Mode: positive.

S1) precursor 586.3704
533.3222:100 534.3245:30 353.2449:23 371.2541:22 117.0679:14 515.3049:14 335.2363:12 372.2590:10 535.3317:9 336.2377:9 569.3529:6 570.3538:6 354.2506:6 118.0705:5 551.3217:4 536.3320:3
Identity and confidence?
Ranked ion formulas (unconfirmed): C32H53NNaO7+ (90% of fragment height). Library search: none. Eluted at 21.8 min.

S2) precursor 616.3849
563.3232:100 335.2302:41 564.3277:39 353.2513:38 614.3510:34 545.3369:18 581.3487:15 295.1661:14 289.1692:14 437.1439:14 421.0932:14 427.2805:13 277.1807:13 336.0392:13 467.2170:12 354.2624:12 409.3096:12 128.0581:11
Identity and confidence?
Mass differences fit H2O + NH3 to 581.3487. Ranked ion formulas (unconfirmed): C35H54NO8+ (77% of fragment height). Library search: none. Eluted at 21.5 min.

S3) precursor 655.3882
401.2886:100(C22H41O6+) 383.2812:56(C22H39O5+) 402.2931:35 384.2797:25 331.2779:8 109.0958:7 109.0290:7(C6H5O2+) 95.0859:7(C7H11+) 99.0409:6 313.2863:6(C23H37+) 332.2870:6 457.2914:5 653.3347:5 314.2744:5 653.5225:4 403.2906:4 458.3067:4 526.3369:4
Which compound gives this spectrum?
Tentative composition C31H59O14+. Eluted at 21.7 min.

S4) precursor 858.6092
439.3242:100(C22H47O8+) 438.3211:79(C25H44NO5+) 385.2745:69 386.2785:53 440.3294:24 469.3128:15 387.2878:12(C25H39O3+) 354.2468:9(C16H36NO7+) 441.3286:9 353.2456:7(C24H33O2+) 367.2570:7(C25H35O2+) 398.3125:6 368.2548:5(C24H34NO2+) 335.2352:5(C24H31O+) 468.3658:5 369.2808:4(C25H37O2+) 355.2686:4 336.2522:4
What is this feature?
Ion C50H84NO10+, likely [2M+NH4]+ of C25H40O5; structure open. Class: Steroids and steroid derivatives. This ion alone may not settle the call. Estimated probability 0.87. Eluted at 20.7 min.

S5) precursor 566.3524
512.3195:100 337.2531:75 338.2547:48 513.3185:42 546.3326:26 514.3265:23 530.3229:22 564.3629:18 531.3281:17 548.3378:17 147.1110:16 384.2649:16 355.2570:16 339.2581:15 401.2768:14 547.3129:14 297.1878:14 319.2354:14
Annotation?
Mass differences fit H2O to 548.3378, 3 H2O to 512.3195. No formula scored well. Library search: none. Eluted at 20.9 min.

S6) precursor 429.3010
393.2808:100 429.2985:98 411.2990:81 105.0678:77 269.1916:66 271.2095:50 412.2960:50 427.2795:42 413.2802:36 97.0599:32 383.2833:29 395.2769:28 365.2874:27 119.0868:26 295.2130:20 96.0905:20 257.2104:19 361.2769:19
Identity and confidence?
Tentative composition C27H41O4+. Eluted at 20.9 min.

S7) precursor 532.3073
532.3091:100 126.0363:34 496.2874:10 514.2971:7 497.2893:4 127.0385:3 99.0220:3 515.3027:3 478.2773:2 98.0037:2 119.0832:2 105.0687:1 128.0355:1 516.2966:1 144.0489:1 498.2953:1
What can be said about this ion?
Mass differences fit H2O to 514.2971, 2 H2O to 496.2874. Ranked ion formulas (unconfirmed): C30H46NO5S+ (91% of fragment height); C25H46N3O7S+ (94% of fragment height). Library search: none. Eluted at 20.7 min.

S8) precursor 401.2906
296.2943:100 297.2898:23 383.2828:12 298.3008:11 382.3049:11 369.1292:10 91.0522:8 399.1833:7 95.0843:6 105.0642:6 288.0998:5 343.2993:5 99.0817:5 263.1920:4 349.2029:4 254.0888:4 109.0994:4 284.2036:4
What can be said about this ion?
Ranked ion formulas (unconfirmed): C23H37N4O2+ (55% of fragment height). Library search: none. Eluted at 21.7 min.

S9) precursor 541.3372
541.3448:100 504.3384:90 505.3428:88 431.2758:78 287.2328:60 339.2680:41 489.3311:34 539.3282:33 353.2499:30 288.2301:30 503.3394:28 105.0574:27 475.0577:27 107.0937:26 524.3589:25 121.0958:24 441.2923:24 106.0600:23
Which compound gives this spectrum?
No formula scored well. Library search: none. Eluted at 21.4 min.

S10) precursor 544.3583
509.3244:100(C32H45O5+) 491.3175:89(C32H43O4+) 473.3056:43(C32H41O3+) 353.2449:39(C24H33O2+) 510.3277:38 492.3181:34 371.2626:23 474.2989:18(C31H40NO3+) 105.0681:16(C8H9+) 335.2354:15(C24H31O+) 372.2625:11 293.1888:10(C21H25O+) 355.2558:8 336.2401:8(C16H34NO6+) 511.3311:8 426.1079:7 119.0866:7(C9H11+) 133.1024:7(C10H13+)
Annotation?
Tentative composition C32H50NO6+. A better scan would help confirm this. Estimated probability 0.61. Eluted at 21.2 min.

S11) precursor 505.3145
355.2625:100(C24H35O2+) 337.2502:54(C24H33O+) 469.3028:23 487.3050:21(C29H43O6+) 356.2640:18 470.3636:15 488.3159:8 119.0833:7(C9H11+) 107.0834:7(C8H11+) 339.2717:7 319.2397:7 357.2842:6 338.2623:5 320.2408:5 293.2377:4 373.2741:4 159.1176:4 471.3410:4
What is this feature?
Tentative composition C29H45O7+. Estimated probability 0.53. Eluted at 21.2 min.

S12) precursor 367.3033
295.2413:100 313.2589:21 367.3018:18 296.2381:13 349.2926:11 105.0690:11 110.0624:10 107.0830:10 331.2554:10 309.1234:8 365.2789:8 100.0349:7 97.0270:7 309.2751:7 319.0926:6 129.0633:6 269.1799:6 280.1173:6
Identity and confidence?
Mass differences fit H2O to 349.2926. Ranked ion formulas (unconfirmed): C26H39O+ (25% of fragment height). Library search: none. Eluted at 20.9 min.

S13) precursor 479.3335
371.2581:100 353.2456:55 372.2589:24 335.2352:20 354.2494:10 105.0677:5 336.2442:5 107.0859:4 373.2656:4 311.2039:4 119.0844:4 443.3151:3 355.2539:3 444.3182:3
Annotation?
Ion formula C28H47O6+; adduct and structure open. A better scan would help confirm this. Much of the strong signal is not assigned to this ion. Eluted at 21.6 min.

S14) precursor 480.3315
355.2609:100(C24H35O2+) 445.2986:45 356.2637:27 337.2507:25(C24H33O+) 427.2849:19(C27H39O4+) 446.2896:19(C26H40NO5+) 373.2817:9 357.2707:7 428.2962:6(C23H42NO6+) 105.0668:6 338.2532:6 107.0877:6 425.3082:6 463.3062:5(C27H43O6+) 119.0864:4(C9H11+) 133.0982:4 319.2379:4(C24H31+) 447.2987:4
Best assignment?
Tentative composition C27H46NO6+. Class: Steroids and steroid derivatives. Estimated probability 0.60. Eluted at 21.4 min.

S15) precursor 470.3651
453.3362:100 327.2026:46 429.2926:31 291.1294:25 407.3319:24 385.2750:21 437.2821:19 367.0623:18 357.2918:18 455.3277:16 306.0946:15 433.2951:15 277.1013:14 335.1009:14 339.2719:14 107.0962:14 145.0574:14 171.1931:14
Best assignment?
Mass differences fit NH3 to 453.3362. No formula scored well. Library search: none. Eluted at 21.7 min.

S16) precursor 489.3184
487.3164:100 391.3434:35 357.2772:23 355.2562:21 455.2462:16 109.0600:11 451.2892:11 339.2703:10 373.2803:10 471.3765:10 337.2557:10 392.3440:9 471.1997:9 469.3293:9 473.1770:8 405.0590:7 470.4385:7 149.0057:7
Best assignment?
Mass differences fit C5H8O4 to 357.2772. No formula scored well. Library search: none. Eluted at 21.1 min.

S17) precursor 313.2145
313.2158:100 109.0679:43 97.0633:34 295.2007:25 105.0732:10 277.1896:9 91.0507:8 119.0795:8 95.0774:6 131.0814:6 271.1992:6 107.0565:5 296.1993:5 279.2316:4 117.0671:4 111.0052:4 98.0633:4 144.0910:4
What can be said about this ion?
Ion C21H29O2+, likely [M+H]+ of C21H28O2; structure open. Eluted at 21.3 min.

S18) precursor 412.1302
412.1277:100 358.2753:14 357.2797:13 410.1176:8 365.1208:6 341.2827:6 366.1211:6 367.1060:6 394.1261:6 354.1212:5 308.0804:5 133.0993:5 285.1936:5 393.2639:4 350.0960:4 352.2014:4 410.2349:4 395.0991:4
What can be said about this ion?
Mass differences fit NH3 to 395.0991, CH3NO to 367.1060, CH2O2 to 366.1211. No formula scored well. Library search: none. Eluted at 21.3 min.

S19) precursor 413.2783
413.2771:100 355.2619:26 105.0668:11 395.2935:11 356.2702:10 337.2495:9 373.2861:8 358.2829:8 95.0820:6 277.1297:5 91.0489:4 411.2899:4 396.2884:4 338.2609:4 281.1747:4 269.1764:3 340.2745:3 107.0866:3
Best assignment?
Low-mass fragments fit 107.0866 C8H11+. No formula scored well. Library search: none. Eluted at 20.8 min.

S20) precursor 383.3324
365.3211:100(C27H41+) 367.2948:55(C26H39O+) 349.2944:31 366.3203:29 295.2369:20 105.0695:17(C8H9+) 368.3131:17 142.0786:11 265.1923:8 297.2647:8 106.0886:7 91.0518:7 309.2539:7(C23H33+) 120.0923:7 99.0299:7 279.2218:6 301.0241:6 321.2420:6
What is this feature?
Tentative composition C27H43O+. Estimated probability 0.69. Eluted at 21.2 min.
Structure candidates for C27H42O [M+H]+, most likely first: 7-dehydrodesmosterol, CC(C)=CCCC(C)C1CCC2C3=CC=C4CC(O)CCC4(C)C3CCC21C: 32% | CC(C)CCCC(C)C1CCC2C3=CC=C4CC(O)CCC4(C)C3=CCC21C: 4% | not listed: 64%

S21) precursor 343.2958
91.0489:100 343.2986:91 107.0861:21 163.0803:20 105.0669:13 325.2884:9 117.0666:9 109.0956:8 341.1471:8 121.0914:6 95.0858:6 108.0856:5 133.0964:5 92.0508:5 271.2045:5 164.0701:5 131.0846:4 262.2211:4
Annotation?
Ranked ion formulas (unconfirmed): C19H39N2O3+ (63% of fragment height). The first would be C19H38N2O3 as [M+H]+. Under C19H39N2O3+: main product ions: 133.0964 C5H13N2O2+, 131.0846 C10H11+, 117.0666 C4H9N2O2+, 107.0861 C8H11+, 105.0669 C3H9N2O2+, 95.0858 C7H11+, 91.0489 C2H7N2O2+. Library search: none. Eluted at 21.1 min.

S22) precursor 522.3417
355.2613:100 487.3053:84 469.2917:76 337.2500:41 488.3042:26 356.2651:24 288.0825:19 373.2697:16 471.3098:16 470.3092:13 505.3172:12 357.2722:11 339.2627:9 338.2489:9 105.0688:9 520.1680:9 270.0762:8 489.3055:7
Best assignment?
Mass differences fit H2O + NH3 to 487.3053. Ranked ion formulas (unconfirmed): C27H49NNaO7+ (89% of fragment height). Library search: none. Eluted at 21.2 min.

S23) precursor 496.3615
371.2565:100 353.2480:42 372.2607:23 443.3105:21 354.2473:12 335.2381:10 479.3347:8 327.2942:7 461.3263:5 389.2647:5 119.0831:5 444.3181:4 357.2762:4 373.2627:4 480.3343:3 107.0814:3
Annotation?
Ion C28H50NO6+, likely [M+NH4]+ of C28H46O6; structure open. Much of the strong signal is not assigned to this ion. Eluted at 21.6 min.

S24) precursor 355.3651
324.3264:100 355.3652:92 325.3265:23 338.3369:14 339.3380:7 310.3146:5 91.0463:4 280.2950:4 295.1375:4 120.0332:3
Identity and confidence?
Mass differences fit NH3 to 338.3369. Ranked ion formulas (unconfirmed): C22H47N2O+ (35% of fragment height). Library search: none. Eluted at 21.8 min.

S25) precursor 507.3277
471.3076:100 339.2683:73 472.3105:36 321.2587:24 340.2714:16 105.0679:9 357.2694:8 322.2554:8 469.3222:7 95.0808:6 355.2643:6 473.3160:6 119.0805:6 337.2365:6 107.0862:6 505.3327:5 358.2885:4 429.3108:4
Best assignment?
Mass differences fit 2 H2O to 471.3076. Low-mass fragments fit 107.0862 C8H11+. No formula scored well. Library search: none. Eluted at 21.1 min.

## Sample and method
Organism or sample type: Bacteria (unidentified marine isolate)
Instrument: micrOTOF-Q II
Sample metadata: medium: A1 liquid medium; extract: ethyl acetate; material: bacterial culture extract; insecticidal activity class: C; method: C18 reverse phase, ESI positive, micrOTOF-Q II
Dataset: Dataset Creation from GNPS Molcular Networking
